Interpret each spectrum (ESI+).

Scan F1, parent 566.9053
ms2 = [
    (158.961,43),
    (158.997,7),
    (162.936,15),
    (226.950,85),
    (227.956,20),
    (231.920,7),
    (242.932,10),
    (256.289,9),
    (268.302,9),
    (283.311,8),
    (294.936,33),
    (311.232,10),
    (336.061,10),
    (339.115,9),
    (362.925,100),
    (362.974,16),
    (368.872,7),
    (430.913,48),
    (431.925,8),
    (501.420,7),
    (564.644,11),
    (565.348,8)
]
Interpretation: Likely inorganic or metal-containing ion. A better scan would help confirm this. It comes off at 12.1 min.

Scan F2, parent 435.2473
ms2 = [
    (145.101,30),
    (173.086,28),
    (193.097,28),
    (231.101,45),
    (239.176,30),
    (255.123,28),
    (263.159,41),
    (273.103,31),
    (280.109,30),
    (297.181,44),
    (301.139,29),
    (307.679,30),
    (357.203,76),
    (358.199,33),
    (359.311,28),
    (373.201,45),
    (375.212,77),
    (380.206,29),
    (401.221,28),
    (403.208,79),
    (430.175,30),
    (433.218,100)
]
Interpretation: Tentative composition C26H36NaO4+. This ion alone may not settle the call. It comes off at 3.0 min.

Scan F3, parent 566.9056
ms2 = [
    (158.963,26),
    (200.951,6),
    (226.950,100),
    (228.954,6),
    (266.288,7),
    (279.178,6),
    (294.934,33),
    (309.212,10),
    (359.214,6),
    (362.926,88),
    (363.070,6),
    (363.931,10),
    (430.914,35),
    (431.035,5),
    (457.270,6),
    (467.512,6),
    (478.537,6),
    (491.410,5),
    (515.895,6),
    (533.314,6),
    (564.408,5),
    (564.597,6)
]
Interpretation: Likely inorganic or metal-containing ion. It comes off at 11.2 min.

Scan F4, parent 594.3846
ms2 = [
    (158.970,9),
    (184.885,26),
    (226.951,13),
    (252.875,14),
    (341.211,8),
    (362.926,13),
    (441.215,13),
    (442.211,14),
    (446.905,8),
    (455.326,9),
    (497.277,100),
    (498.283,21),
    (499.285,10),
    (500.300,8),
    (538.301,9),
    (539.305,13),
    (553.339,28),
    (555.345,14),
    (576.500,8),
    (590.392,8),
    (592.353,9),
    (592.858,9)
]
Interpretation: Tentative composition C42H48N3+. It comes off at 11.4 min.

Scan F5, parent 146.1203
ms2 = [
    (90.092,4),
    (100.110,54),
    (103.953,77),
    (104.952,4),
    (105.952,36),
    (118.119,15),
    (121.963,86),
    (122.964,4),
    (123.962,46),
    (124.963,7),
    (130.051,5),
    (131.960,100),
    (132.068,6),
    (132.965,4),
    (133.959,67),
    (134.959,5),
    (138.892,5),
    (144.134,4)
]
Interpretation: Likely inorganic or metal-containing ion. It comes off at 12.3 min.

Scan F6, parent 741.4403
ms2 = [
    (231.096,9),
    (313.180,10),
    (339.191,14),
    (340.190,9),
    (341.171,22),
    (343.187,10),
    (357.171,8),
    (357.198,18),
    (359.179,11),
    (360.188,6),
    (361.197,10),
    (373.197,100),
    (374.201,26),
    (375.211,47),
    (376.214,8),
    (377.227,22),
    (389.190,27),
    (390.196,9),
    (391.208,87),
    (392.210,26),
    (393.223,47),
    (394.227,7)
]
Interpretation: Likely formula C38H62N4O9 ([M+Na]+, ion C38H62N4NaO9+). This ion alone may not settle the call. It comes off at 3.1 min.

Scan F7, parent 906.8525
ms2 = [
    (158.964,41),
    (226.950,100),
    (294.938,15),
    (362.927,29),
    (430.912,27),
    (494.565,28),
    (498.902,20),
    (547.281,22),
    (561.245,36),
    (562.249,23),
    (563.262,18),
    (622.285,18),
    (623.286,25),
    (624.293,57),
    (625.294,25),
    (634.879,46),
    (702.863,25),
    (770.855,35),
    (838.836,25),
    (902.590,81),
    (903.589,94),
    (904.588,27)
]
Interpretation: Tentative composition C57H112NO6+. A better scan would help confirm this. Some main peaks are unassigned, so the spectrum may be mixed. It comes off at 11.8 min.

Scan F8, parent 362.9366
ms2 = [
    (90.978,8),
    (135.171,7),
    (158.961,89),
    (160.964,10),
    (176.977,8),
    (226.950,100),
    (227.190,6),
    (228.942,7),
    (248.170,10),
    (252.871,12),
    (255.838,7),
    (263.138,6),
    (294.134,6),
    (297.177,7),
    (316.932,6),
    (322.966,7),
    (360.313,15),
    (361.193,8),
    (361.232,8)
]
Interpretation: Likely inorganic or metal-containing ion. It comes off at 11.1 min.

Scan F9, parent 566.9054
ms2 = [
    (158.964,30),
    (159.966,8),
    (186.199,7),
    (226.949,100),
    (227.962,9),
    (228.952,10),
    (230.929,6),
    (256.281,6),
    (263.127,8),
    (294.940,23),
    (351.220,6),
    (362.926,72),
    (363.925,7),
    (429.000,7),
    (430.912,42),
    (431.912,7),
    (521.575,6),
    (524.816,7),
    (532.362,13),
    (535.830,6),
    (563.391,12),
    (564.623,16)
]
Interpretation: Likely inorganic or metal-containing ion. It comes off at 11.6 min.

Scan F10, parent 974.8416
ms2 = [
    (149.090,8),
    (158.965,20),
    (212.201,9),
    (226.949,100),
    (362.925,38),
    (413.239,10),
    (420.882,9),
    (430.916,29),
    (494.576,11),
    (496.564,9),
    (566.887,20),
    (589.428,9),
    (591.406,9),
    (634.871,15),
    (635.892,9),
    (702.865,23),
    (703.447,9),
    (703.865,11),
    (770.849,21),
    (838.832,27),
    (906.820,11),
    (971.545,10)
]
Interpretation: Tentative composition C58H113NNaO8+. This ion alone may not settle the call. Some main peaks are unassigned, so the spectrum may be mixed. It comes off at 12.1 min.

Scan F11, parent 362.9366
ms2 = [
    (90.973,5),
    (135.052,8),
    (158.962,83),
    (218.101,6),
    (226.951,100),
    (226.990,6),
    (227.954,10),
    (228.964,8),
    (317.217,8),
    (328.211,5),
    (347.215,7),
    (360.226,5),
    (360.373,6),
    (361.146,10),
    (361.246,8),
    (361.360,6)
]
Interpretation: Likely inorganic or metal-containing ion. It comes off at 12.1 min.

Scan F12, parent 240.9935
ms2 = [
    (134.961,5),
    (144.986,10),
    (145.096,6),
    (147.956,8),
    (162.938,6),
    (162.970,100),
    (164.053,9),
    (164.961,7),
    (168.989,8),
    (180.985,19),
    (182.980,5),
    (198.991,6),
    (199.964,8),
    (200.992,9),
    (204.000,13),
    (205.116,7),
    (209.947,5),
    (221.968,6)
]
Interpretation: Likely inorganic or metal-containing ion. A better scan would help confirm this. It comes off at 1.0 min.

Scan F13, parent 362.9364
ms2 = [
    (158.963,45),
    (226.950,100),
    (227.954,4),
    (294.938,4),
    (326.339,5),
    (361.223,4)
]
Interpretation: Likely inorganic or metal-containing ion. It comes off at 11.6 min.

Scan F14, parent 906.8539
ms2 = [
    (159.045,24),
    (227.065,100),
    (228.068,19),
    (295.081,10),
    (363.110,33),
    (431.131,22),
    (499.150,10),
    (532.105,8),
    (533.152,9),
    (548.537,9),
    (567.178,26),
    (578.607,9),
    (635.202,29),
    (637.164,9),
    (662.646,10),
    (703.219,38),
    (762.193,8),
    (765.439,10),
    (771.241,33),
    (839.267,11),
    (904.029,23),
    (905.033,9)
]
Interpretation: Tentative composition C57H112NO6+. A better scan would help confirm this. Some main peaks are unassigned, so the spectrum may be mixed. It comes off at 12.4 min.

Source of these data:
Species: Cyanobacteria
MS platform: maXis
Preparation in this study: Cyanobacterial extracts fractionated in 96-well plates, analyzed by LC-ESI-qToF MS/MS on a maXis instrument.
Method: LC-ESI-qToF MS/MS, maXis
Title: Cyanobacteria
